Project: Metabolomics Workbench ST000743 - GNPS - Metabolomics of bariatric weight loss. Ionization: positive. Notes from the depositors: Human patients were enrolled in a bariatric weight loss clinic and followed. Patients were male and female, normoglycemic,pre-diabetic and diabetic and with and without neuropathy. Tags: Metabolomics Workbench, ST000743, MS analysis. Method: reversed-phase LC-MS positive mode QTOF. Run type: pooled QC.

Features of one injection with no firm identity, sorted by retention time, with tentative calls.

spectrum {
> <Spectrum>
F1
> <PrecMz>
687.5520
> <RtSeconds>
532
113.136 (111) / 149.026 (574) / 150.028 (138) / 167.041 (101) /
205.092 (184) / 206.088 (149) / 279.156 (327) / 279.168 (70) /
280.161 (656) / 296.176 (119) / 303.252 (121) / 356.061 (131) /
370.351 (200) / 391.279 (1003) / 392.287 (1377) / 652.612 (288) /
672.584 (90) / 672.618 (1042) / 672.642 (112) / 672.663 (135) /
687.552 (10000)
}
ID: The ion is C41H76NaO6+. Another ion of the same compound would help confirm this.

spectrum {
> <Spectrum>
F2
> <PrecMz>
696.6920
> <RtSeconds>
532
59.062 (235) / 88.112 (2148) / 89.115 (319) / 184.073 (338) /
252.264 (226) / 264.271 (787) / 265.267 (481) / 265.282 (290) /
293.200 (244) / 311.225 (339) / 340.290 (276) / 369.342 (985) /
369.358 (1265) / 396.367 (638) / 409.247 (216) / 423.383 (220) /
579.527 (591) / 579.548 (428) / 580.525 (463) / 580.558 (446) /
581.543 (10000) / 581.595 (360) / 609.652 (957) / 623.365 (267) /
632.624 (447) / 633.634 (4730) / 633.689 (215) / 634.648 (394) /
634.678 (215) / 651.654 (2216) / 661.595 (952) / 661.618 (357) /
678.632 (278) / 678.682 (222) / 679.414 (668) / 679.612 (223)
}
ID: Reads as inorganic or metal-containing ion.

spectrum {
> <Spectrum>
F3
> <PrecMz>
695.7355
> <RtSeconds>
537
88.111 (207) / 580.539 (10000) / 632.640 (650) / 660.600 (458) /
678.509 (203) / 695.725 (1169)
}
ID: Reads as inorganic or metal-containing ion.

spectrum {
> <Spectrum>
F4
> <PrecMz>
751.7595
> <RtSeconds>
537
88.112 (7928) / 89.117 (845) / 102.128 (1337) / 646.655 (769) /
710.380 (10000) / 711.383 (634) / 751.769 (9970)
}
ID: Fragments with one fitting formula: 102.128 C6H16N+, 88.112 C5H14N+.

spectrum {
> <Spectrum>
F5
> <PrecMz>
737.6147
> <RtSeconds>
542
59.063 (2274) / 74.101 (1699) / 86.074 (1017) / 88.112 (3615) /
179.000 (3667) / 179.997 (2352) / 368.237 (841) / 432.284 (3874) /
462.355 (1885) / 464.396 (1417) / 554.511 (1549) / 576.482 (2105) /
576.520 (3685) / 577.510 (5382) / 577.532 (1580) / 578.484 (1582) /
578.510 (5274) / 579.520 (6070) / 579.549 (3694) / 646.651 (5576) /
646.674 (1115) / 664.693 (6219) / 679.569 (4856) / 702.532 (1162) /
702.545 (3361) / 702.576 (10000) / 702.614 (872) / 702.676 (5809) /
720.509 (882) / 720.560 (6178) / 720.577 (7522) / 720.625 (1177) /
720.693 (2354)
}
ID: Neutral losses: H2O + NH3 to 702.576. Fragments with one fitting formula: 88.112 C5H14N+.

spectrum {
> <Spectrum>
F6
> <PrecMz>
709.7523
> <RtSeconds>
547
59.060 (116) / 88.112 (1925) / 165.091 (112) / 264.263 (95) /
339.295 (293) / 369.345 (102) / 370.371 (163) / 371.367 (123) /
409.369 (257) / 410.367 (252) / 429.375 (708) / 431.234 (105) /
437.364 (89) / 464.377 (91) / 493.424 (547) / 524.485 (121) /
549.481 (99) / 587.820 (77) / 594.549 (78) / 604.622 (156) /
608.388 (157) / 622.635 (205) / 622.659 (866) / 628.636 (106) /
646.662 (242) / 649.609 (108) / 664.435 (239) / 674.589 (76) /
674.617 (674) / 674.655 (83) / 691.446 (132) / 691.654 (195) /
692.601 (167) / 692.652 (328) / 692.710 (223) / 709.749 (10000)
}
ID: Fragments with one fitting formula: 88.112 C5H14N+, 59.060 C2H7N2+.

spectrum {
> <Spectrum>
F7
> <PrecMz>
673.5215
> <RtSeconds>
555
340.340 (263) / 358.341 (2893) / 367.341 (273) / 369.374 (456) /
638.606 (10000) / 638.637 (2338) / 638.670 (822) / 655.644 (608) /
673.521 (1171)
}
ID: Reads as inorganic or metal-containing ion.

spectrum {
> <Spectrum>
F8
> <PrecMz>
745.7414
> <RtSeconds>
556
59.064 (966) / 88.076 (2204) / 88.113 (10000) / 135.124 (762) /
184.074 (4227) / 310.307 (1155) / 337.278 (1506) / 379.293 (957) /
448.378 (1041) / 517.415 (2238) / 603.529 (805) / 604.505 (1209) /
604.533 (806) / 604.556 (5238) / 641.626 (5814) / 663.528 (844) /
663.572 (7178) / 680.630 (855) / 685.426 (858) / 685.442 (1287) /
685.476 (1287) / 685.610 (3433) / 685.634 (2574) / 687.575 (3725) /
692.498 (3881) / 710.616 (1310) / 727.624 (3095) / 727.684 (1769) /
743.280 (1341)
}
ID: Fragments with one fitting formula: 88.113 C5H14N+, 88.076 C4H10NO+.

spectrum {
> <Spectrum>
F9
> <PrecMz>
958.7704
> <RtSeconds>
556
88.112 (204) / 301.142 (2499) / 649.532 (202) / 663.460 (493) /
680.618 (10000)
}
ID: Tentative composition C56H105NNaO9+. Another ion of the same compound would help confirm this.

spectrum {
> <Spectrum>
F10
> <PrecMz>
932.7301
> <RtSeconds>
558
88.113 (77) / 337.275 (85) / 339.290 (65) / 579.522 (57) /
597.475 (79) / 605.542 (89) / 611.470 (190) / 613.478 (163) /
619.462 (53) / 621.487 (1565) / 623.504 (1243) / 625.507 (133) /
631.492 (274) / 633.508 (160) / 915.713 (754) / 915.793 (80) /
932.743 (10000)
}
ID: Fragments: 631.492 C39H67O6+, 623.504 C41H67O4+, 621.487 C41H65O4+. Tentative composition C59H98NO7+.

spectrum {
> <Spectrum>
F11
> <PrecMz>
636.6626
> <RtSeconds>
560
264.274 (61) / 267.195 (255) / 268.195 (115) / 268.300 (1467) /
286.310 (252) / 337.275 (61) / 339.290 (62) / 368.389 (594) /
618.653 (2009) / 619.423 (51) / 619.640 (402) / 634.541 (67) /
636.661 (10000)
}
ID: Fragments: 618.653 C42H84NO+, 368.389 C24H50NO+, 268.300 C18H38N+. [M+H]+ of C42H85NO2; a weak lead is N-[(2S,3R)-3-hydroxyoctadecan-2-yl]tetracosanamide, CCCCCCCCCCCCCCCCCCCCCCCC(=O)NC(C)C(O)CCCCCCCCCCCCCCC or something close to it.
Candidates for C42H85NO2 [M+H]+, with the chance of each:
- N-[(2S,3R)-3-hydroxyoctadecan-2-yl]tetracosanamide, CCCCCCCCCCCCCCCCCCCCCCCC(=O)NC(C)C(O)CCCCCCCCCCCCCCC, p=0.52
- N-(1-hydroxyoctadecan-2-yl)tetracosanamide, CCCCCCCCCCCCCCCCCCCCCCCC(=O)NC(CO)CCCCCCCCCCCCCCCC, p=0.05
- other, p=0.43

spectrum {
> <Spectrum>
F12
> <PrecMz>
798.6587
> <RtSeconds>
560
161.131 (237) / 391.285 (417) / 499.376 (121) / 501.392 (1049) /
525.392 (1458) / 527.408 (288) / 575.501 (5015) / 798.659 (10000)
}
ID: Peaks explained: 575.501 C37H67O4+, 525.392 C34H53O4+. Tentative composition C50H88NO6+.

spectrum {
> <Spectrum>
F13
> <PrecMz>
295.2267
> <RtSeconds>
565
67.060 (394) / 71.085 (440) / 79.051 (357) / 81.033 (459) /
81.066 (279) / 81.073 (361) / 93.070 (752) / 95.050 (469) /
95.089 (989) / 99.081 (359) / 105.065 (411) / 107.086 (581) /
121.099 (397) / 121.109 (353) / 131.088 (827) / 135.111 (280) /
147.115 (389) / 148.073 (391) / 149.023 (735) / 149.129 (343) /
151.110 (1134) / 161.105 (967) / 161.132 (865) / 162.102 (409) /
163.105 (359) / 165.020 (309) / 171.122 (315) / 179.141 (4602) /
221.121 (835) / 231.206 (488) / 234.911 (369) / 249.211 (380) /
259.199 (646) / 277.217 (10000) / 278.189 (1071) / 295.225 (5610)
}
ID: The ion is C18H31O3+. This scan alone may not settle the call.

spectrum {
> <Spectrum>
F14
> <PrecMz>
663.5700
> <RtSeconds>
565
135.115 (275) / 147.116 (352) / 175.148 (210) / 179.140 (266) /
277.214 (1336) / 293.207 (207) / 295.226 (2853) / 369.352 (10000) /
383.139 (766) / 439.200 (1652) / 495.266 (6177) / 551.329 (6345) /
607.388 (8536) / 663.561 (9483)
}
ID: Fragments: 369.352 C27H45+, 295.226 C18H31O3+, 277.214 C18H29O2+. Ion C45H75O3+, likely [M+H]+ of C45H74O3; structure open.

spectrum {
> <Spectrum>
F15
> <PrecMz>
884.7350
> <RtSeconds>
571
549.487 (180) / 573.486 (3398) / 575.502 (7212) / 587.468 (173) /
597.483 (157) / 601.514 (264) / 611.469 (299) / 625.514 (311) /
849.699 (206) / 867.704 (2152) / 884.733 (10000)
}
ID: Peaks explained: 867.704 C55H95O7+, 575.502 C37H67O4+, 573.486 C37H65O4+. Tentative composition C55H98NO7+.

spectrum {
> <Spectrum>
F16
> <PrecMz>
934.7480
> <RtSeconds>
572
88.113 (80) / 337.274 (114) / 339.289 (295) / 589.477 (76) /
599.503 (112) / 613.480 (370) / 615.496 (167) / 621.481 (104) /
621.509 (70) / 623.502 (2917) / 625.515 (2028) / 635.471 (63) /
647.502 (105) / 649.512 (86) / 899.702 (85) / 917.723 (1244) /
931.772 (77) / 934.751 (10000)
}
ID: Assigned ions: 625.515 C41H69O4+, 623.502 C41H67O4+. Ion C59H100NO7+, likely [M+NH4]+ of C59H96O7; structure open.
